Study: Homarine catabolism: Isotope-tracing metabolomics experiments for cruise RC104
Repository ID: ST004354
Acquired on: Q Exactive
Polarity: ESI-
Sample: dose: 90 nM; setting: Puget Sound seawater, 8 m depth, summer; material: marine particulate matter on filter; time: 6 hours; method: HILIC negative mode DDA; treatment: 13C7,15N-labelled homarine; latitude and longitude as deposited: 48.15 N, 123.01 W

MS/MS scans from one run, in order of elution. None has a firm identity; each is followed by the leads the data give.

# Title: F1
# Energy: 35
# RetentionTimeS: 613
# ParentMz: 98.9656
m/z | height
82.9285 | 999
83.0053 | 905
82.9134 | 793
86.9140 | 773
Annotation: Likely inorganic or metal-containing ion.

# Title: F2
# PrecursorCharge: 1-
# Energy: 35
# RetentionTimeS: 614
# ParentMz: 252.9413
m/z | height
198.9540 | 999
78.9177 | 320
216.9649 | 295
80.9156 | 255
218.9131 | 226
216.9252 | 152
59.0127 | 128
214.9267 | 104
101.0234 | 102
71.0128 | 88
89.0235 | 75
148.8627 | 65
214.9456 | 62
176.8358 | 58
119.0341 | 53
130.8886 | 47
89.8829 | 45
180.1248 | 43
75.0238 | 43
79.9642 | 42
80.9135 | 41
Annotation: Likely inorganic or metal-containing ion.

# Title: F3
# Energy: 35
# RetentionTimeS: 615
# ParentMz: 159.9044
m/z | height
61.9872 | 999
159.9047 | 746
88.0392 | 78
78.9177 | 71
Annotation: Likely inorganic or metal-containing ion.

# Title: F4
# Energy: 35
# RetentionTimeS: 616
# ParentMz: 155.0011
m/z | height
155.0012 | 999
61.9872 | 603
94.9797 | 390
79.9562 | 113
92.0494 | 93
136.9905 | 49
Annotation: Likely inorganic or metal-containing ion.

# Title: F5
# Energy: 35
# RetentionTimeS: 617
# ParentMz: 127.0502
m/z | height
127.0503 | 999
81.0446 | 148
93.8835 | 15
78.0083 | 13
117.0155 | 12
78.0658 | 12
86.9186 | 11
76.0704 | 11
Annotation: Losses from the precursor: CH2O2 to 81.0446. Small ions: 81.0446 C4H5N2-. No formula scored well. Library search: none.

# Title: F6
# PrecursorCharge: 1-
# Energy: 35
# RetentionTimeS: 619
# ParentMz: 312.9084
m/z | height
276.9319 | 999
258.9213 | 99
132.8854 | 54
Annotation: Likely inorganic or metal-containing ion.

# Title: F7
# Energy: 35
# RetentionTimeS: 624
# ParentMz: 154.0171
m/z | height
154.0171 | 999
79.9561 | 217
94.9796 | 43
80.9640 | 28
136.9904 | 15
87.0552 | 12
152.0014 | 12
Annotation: Likely inorganic or metal-containing ion.

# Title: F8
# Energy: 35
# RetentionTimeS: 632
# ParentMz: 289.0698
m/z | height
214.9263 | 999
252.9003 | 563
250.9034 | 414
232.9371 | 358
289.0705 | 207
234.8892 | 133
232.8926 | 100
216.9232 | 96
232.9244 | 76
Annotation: Likely inorganic or metal-containing ion.

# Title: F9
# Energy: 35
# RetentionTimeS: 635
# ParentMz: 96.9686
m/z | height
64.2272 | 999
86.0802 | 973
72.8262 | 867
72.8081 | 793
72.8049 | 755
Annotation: Likely inorganic or metal-containing ion. A better scan would help confirm this.

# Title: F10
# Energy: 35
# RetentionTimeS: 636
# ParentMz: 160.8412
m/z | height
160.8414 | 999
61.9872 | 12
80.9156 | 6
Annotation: Likely inorganic or metal-containing ion. A better scan would help confirm this.

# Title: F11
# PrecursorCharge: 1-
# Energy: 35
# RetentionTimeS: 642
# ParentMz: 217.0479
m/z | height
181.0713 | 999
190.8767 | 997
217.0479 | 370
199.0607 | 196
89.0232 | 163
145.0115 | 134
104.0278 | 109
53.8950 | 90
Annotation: Composition C6H14ClO6-; not identified further.

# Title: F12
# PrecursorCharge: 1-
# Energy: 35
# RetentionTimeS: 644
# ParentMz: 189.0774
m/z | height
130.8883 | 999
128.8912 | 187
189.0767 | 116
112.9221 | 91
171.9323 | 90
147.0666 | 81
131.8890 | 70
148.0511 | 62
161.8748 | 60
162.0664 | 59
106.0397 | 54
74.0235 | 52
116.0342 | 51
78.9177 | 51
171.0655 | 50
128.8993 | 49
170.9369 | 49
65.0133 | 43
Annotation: Small ions: 106.0397 C5H4N3-. No formula scored well. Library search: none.

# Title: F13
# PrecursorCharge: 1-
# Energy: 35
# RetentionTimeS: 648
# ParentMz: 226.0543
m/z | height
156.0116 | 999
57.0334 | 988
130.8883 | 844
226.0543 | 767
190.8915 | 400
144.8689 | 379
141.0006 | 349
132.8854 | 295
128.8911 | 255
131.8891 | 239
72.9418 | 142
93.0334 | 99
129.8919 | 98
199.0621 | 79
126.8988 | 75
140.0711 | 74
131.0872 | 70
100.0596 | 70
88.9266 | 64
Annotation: Small ions: 93.0334 C6H5O-, 57.0334 C3H5O-. No formula scored well. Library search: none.

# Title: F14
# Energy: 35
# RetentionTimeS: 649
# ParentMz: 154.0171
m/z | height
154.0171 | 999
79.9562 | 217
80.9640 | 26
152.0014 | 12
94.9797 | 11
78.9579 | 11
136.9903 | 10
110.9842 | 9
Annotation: Likely inorganic or metal-containing ion.

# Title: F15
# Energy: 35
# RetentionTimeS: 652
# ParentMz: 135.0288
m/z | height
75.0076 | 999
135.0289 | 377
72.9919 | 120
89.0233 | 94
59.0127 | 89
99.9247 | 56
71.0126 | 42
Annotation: Losses from the precursor: C2H4O2 to 75.0076. Small ions: 89.0233 C3H5O3-, 75.0076 C2H3O3-, 72.9919 C2HO3-, 59.0127 C2H3O2-. No formula scored well. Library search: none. The spectrum may be mixed.
